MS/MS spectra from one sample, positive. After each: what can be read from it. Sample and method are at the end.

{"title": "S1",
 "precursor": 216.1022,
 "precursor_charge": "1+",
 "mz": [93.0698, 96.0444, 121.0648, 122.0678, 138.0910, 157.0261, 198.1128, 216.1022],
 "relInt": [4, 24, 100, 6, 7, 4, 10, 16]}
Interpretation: Likely formula C13H13NO2 ([M+H]+, ion C13H14NO2+). Estimated probability 0.80. Retention time: 0.7 min.
Peak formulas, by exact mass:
216.1022 = C13H14NO2+ precursor
121.0648 = C8H9O+ (C5H5NO lost)
96.0444 = C5H6NO+
93.0698 = C7H9+

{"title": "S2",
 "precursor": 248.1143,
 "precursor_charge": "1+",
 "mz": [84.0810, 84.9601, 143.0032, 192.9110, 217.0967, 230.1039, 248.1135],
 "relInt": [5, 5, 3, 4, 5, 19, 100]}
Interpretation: Likely formula C11H13N5O2 ([M+H]+, ion C11H14N5O2+). This scan alone may not settle the call. Estimated probability 0.71. Retention time: 0.7 min.
Peak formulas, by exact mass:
248.1135 = C11H14N5O2+ precursor
230.1039 = C11H12N5O+ (H2O lost)
217.0967 = C10H11N5O+•
84.0810 = C5H10N+

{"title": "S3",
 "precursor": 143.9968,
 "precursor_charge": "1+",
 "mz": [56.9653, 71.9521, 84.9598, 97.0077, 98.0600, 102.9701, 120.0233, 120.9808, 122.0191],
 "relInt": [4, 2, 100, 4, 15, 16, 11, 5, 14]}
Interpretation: Likely inorganic or metal-containing ion. Estimated probability 0.80. Retention time: 1.1 min.

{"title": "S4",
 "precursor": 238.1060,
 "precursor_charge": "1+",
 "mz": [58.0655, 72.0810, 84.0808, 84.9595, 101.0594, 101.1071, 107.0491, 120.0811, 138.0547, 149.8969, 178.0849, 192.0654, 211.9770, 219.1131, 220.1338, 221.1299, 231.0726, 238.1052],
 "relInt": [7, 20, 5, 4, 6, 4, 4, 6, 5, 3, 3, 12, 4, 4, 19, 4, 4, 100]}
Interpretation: Mass differences fit C2H6O to 192.0654, C2H4O2 to 178.0849. By mass alone: 138.0547 C7H8NO2+, 120.0811 C8H10N+, 107.0491 C7H7O+, 101.1071 C5H13N2+, 101.0594 C5H9O2+, 84.0808 C5H10N+, 72.0810 C4H10N+, 58.0655 C3H8N+. Often a marker: 120.0811 (phenylalanine immonium), 84.0808 (lysine or pipecolate immonium); isomers are possible. No confident formula. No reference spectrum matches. Retention time: 0.6 min.

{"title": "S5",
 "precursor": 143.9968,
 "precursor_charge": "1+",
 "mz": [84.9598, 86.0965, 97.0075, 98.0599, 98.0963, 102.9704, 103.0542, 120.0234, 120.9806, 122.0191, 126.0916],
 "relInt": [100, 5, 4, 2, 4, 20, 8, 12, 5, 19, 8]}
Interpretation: Likely inorganic or metal-containing ion. Estimated probability 0.80. Retention time: 0.7 min.

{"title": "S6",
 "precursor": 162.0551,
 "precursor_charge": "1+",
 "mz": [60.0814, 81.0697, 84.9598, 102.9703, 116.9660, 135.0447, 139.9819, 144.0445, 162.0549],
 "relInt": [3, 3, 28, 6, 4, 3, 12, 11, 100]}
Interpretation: Composition C9H8NO2+; not identified further. Retention time: 0.7 min.

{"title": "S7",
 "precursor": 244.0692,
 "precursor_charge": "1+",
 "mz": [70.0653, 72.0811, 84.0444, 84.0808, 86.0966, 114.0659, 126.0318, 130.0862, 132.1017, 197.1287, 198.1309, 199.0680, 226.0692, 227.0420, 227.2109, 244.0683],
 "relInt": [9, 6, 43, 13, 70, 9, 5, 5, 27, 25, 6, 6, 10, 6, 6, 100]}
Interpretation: Tentative composition C10H11N3NaO3+. Another ion of the same compound would help confirm this. Retention time: 0.7 min.

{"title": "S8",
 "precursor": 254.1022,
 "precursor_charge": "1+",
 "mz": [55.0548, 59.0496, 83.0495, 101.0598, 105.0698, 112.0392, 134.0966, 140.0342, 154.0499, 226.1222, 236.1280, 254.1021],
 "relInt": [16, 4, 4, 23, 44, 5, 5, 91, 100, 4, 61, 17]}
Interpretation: Likely formula C12H15NO5 ([M+H]+, ion C12H16NO5+). Estimated probability 0.81. Retention time: 0.9 min.
Peak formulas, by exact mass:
254.1021 = C12H16NO5+ precursor
154.0499 = C7H8NO3+
140.0342 = C6H6NO3+
134.0966 = C9H12N+
112.0392 = C5H6NO2+
105.0698 = C8H9+
101.0598 = C5H9O2+
59.0496 = C3H7O+
55.0548 = C4H7+

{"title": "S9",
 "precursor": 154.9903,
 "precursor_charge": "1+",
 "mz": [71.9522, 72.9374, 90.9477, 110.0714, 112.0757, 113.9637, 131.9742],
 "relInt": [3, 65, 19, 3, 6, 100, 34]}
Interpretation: Likely inorganic or metal-containing ion. Estimated probability 0.80. Retention time: 0.7 min.

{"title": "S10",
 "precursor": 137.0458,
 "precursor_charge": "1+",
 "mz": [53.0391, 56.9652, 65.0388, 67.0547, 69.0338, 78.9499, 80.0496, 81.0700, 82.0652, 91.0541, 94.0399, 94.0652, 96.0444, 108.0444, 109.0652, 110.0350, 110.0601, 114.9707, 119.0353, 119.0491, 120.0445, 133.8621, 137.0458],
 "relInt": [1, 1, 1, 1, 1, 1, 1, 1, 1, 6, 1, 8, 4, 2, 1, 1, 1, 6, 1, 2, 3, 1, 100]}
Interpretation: Composition C5H5N4O+; not identified further. Retention time: 0.7 min.

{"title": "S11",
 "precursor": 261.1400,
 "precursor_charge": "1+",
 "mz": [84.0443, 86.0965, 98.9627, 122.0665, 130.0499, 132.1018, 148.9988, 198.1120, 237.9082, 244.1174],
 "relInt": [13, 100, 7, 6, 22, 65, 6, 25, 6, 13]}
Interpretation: By mass alone: 132.1018 C6H14NO2+, 86.0965 C5H12N+. Often a marker: 86.0965 (leucine or isoleucine immonium); isomers are possible. No confident formula. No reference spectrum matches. Retention time: 1.0 min.

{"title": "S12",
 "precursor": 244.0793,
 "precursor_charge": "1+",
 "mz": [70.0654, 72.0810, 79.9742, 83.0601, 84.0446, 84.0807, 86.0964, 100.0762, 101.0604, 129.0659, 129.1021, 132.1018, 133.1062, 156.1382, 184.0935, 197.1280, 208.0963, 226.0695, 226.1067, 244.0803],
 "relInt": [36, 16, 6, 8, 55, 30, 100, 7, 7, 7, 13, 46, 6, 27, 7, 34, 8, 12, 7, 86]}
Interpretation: Likely formula C8H15NO6 ([M+Na]+, ion C8H15NNaO6+). This scan alone may not settle the call. Estimated probability 0.79. Retention time: 0.6 min.
Candidates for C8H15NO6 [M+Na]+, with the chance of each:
0.25 N-acetylglucosamine, CC(=O)NC1C(O)OC(CO)C(O)C1O
0.13 N-Acetyl-D-Mannosamine, CC(=O)NC(C=O)C(O)C(O)C(O)CO
0.62 other
Peak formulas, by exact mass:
244.0803 = C8H15NNaO6+ precursor
226.0695 = C8H13NNaO5+ (H2O lost)
132.1018 = C6H14NO2+
101.0604 = C5H9O2+
100.0762 = C5H10NO+
86.0964 = C5H12N+
84.0807 = C5H10N+
84.0446 = C4H6NO+
72.0810 = C4H10N+
70.0654 = C4H8N+

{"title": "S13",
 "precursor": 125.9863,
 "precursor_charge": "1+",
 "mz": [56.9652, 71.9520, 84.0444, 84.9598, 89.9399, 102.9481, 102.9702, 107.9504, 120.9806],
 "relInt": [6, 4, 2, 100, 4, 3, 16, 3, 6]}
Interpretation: Probably not a sample metabolite as such: calcium adduct ion, CaC3H4NO2+. Estimated probability 0.65. Retention time: 0.8 min.

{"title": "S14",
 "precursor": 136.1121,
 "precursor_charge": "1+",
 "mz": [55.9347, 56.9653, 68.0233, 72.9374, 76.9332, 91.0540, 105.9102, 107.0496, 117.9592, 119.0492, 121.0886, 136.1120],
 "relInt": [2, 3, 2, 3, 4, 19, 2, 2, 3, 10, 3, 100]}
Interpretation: Composition C9H14N+; not identified further. This scan alone may not settle the call. Retention time: 0.9 min.

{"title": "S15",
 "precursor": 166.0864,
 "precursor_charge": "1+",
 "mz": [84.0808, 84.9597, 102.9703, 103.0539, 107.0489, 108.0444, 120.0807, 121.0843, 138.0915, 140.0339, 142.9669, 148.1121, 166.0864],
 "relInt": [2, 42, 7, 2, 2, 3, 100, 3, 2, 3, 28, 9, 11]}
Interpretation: Likely Phenylalanine, NC(Cc1ccccc1)C(=O)O (C9H11NO2, [M+H]+). Estimated probability 0.84. Retention time: 0.7 min.
Candidates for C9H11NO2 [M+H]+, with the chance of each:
0.84 Phenylalanine, NC(Cc1ccccc1)C(=O)O
0.16 other
Peak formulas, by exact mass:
166.0864 = C9H12NO2+ precursor
120.0807 = C8H10N+ phenylalanine immonium

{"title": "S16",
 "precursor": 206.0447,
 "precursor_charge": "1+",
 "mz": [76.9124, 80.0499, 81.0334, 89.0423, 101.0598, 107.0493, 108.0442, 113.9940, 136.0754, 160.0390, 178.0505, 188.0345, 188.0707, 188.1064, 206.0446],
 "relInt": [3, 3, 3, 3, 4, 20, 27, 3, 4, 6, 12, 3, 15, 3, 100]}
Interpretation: Tentative composition C10H8NO4+. Estimated probability 0.88. Retention time: 0.6 min.
Candidates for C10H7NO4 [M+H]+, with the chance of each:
0.40 xanthurenic acid, O=C(O)c1cc(O)c2cccc(O)c2n1
0.60 other
Peak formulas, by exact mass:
206.0446 = C10H8NO4+ precursor
188.0345 = C10H6NO3+ (H2O lost)
178.0505 = C9H8NO3+ (CO lost)
160.0390 = C9H6NO2+ (CH2O2 lost)
113.9940 = C4H2O4+•
108.0442 = C6H6NO+ (C4H2O3 lost)
107.0493 = C7H7O+ (C3HNO3 lost)
81.0334 = C5H5O+

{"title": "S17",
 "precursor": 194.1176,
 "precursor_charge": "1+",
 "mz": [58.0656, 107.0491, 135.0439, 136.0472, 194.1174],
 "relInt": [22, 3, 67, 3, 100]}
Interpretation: [M]+ of C11H16NO2; best candidate, uncertain: (4-carboxyphenyl)methyl-trimethylazanium, C[N+](C)(C)Cc1ccc(C(=O)O)cc1. Estimated probability 0.58. Retention time: 1.0 min.
Candidates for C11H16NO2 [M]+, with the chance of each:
0.58 (4-carboxyphenyl)methyl-trimethylazanium, C[N+](C)(C)Cc1ccc(C(=O)O)cc1
0.06 (3-carboxyphenyl)methyl-trimethylazanium, C[N+](C)(C)Cc1cccc(C(=O)O)c1
0.36 other
Peak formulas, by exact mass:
194.1174 = C11H16NO2+ precursor
135.0439 = C8H7O2+ (C3H9N lost)
107.0491 = C7H7O+ (C4H9NO lost)
58.0656 = C3H8N+

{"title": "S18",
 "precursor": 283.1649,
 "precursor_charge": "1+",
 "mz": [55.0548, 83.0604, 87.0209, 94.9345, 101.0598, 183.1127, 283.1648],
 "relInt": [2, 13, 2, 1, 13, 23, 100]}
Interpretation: Tentative composition C14H23N2O4+. Estimated probability 0.62. Retention time: 1.0 min.
Candidates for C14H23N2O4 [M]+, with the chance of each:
0.16 Cc1n(CCCCC(=O)O)cc[n+]1CCCCC(=O)O (in silico)
0.84 other
Peak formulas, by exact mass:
283.1648 = C14H23N2O4+ precursor
183.1127 = C9H15N2O2+
101.0598 = C5H9O2+
83.0604 = C4H7N2+
55.0548 = C4H7+

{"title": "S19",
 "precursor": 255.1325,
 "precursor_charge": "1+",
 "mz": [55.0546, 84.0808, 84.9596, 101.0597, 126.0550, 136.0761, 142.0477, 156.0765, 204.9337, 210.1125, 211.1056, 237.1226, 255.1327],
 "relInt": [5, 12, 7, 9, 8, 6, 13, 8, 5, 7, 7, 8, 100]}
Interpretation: Tentative composition C12H19N2O4+. This scan alone may not settle the call. Estimated probability 0.60. Retention time: 0.6 min.
Candidates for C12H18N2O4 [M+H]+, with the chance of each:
0.08 Pyridosine, Cc1cc(=O)c(O)cn1CCCCC(N)C(=O)O
0.05 6-amino-2-[di(prop-2-enoyl)amino]hexanoic acid, C=CC(=O)N(C(=O)C=C)C(CCCCN)C(=O)O
0.04 3,6-bis(3-oxobutyl)piperazine-2,5-dione, CC(=O)CCC1NC(=O)C(CCC(C)=O)NC1=O
0.03 Furosine, NC(CCCCNCC(=O)c1ccco1)C(=O)O
0.80 other
Peak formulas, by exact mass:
255.1327 = C12H19N2O4+ precursor
237.1226 = C12H17N2O3+ (H2O lost)
210.1125 = C11H16NO3+ (CH3NO lost)
136.0761 = C8H10NO+
126.0550 = C6H8NO2+
101.0597 = C5H9O2+
84.0808 = C5H10N+
55.0546 = C4H7+

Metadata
Source: Rattus norvegicus
Instrument: Q Exactive
Preparation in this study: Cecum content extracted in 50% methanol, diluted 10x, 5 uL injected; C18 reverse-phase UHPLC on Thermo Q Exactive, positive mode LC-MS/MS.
Setting: site MI
Material: cecum
Extract: 50% MeOH
Method: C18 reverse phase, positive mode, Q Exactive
Study: CMI - SEED - Cecum Metabolomics
Accession: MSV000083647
